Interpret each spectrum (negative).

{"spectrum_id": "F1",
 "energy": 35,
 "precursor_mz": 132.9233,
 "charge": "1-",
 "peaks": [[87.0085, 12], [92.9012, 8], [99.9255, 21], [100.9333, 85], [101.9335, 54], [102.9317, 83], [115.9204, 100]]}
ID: Reads as inorganic or metal-containing ion. Confidence 0.80. RT 440 s.

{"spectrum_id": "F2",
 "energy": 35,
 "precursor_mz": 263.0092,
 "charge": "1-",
 "peaks": [[62.0715, 8], [62.9639, 72], [80.9743, 64, "H2O3P-"], [104.9287, 26], [109.8620, 7], [120.9658, 7], [198.1390, 8], [199.0373, 100], [261.2596, 7], [263.0096, 15, "C5H13O8P2- (precursor)"]]}
ID: Ion formula probably C5H13O8P2-. Confidence 0.89. RT 440 s.

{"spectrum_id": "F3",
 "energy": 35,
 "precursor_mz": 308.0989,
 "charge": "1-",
 "peaks": [[87.0084, 100, "C3H3O3-"], [88.9182, 5], [98.0608, 21, "C5H8NO-"], [151.0524, 5], [170.0458, 12, "C7H8NO4-"], [196.8084, 6], [272.0272, 5]]}
ID: Tentatively N-acetylneuraminate, CC(=O)NC1C(O)CC(O)(C(=O)O)OC1C(O)C(O)CO (C11H19NO9, [M-H]-). Class: Organooxygen compounds. Confidence 0.52. RT 441 s.
Possible structures for C11H19NO9 [M-H]- (probability): N-acetylneuraminate, CC(=O)NC1C(O)CC(O)(C(=O)O)OC1C(O)C(O)CO (0.52) | Aceneuramic acid, CC(=O)NC(C(O)CC(=O)C(=O)O)C(O)C(O)C(O)CO (0.08) | not listed (0.40)

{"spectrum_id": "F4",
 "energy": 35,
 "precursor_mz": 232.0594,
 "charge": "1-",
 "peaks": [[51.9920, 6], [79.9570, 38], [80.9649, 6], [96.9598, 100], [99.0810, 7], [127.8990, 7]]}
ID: Reads as inorganic or metal-containing ion. Confidence 0.80. RT 441 s.

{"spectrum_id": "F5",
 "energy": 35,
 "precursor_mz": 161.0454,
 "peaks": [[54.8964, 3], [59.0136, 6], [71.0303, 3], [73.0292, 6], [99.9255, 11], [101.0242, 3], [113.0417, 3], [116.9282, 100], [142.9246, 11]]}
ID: Reads as inorganic or metal-containing ion. Confidence 0.80. The spectrum may be mixed. RT 441 s.

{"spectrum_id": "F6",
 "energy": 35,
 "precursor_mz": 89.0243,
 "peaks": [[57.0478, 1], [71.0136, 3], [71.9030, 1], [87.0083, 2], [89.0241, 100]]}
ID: Ion formula probably C3H5O3-. RT 441 s.

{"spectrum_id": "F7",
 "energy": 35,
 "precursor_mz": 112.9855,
 "peaks": [[68.9954, 100, "CF3- (CO2 lost)"], [69.0344, 3], [70.8789, 2], [84.9906, 6, "CF3O- (CO lost)"], [112.9852, 3, "C2F3O2- (precursor)"]]}
ID: [M-H]- of C2HF3O2, probably Trifluoroacetic acid, O=C(O)C(F)(F)F. Class: Carboxylic acids and derivatives. Confidence 0.81. RT 442 s.
Possible structures for C2HF3O2 [M-H]- (probability): Trifluoroacetic acid, O=C(O)C(F)(F)F (0.81) | not listed (0.19)

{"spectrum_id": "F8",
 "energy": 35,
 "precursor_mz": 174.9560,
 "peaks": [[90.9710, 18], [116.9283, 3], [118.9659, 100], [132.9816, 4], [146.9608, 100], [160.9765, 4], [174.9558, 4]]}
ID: Reads as calcium adduct ion (CaC3H3O6-). Confidence 0.89. RT 442 s.

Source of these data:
Organism: Homo sapiens
Mass spectrometer: Thermo Fusion Tribrid Orbitrap
Run details: material: colon biopsy; clinical group: ulcerative colitis; treatment: after FMT-AID; factor: Post-FMT; sample source: Biopsy; chromatography: Reversed phase; ACQUITY UPLC CSH C18 (100 x 1 mm, 1.7 um)
Data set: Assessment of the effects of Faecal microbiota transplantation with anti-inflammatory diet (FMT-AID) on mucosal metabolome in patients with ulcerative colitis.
